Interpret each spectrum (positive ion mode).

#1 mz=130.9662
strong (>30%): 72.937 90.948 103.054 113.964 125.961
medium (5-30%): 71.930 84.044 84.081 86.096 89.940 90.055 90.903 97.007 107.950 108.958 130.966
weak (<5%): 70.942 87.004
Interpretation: Likely inorganic or metal-containing ion. RT = 36 s

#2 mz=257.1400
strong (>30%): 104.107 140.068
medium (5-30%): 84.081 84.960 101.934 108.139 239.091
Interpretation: Low-mass fragments fit 104.107 C5H14NO+, 84.081 C5H10N+. Formula: undetermined. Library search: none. RT = 35 s

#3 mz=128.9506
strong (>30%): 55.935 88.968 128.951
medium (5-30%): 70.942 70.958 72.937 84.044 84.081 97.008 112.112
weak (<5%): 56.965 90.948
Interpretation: Likely inorganic or metal-containing ion. RT = 37 s

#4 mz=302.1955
strong (>30%): 102.091 [C5H12NO+] 123.117 [C9H15+] 302.195 [C15H28NO5+ precursor]
medium (5-30%): 81.070 [C6H9+] 151.039 [C8H7O3+]
weak (<5%): 62.060 [C2H8NO+] 123.044 [C7H7O2+]
Interpretation: Tentatively CC1(C)CC(OC(=O)CCC(=O)O)CC(C)(C)N1CCO (C15H27NO5, [M+H]+). RT = 39 s.
Possible structures for C15H27NO5 [M+H]+ (probability): CC1(C)CC(OC(=O)CCC(=O)O)CC(C)(C)N1CCO, p=0.64 | CC1(C)CC(O)CC(C)(C)N1CCOC(=O)CCC(=O)O, p=0.05 | CCON1C(C)(C)CC(OC(=O)CCC(=O)O)CC1(C)C, p=0.04 | CC(O)N1C(C)(C)CC(OC(=O)CCC(=O)O)CC1(C)C, p=0.03 | something else, p=0.24

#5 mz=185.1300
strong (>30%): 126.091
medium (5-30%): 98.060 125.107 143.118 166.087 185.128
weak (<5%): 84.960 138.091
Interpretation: Low-mass fragments fit 143.118 C7H15N2O+, 126.091 C7H12NO+, 125.107 C7H13N2+, 98.060 C5H8NO+. Formula: undetermined. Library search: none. RT = 40 s

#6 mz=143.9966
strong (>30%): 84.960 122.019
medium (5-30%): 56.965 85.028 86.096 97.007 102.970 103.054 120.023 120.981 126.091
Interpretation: Likely inorganic or metal-containing ion. A better scan would help confirm this. RT = 38 s

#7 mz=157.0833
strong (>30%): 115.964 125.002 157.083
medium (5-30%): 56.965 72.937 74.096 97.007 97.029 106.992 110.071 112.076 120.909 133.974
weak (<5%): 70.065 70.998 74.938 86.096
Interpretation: Tentative composition C6H14NaO3+. The call may need more than this one scan. RT = 37 s

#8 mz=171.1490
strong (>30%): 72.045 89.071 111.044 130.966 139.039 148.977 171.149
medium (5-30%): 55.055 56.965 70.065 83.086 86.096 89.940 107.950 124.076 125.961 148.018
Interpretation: Tentatively 3-Cyclohexyl-1,1-dimethylurea, CN(C)C(=O)NC1CCCCC1 (C9H18N2O, [M+H]+). RT = 34 s

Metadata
Sample origin: Homo sapiens
MS platform: Q Exactive
Extract: ethanol-water (9:1)
Treatment: sleep restriction/sleep loss
Time: visit 1
Material: stool
Method: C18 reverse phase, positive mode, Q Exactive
Study: ONR Primary - Stool
